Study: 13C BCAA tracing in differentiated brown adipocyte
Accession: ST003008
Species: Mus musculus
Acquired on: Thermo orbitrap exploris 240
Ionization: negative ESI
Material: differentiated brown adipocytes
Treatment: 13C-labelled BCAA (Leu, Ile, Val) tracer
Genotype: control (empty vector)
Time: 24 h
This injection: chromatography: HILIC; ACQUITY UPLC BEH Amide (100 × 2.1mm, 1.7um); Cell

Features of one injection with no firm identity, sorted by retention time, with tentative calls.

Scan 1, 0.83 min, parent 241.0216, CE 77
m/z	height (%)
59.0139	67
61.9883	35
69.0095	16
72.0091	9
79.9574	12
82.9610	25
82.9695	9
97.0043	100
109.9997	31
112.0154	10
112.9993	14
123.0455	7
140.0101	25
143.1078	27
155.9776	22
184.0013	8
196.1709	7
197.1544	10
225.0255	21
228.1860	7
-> Tentative composition C7H5N4O6-. Estimated probability 0.51.
Peak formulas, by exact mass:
  140.0101 C4H2N3O3-
  112.9993 C3HN2O3-
  112.0154 C3H2N3O2-
  109.9997 C3N3O2-
  97.0043 C3HN2O2-
  72.0091 C2H2NO2-
  69.0095 C2HN2O-

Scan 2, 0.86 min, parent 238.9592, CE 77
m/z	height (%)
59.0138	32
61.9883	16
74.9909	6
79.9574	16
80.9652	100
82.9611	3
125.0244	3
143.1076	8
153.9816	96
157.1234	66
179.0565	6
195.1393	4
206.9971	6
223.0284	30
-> Low-mass fragments fit 59.0138 C2H3O2-. The spectrum may be mixed.

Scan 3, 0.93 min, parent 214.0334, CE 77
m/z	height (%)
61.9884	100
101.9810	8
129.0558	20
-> No confident match or formula.
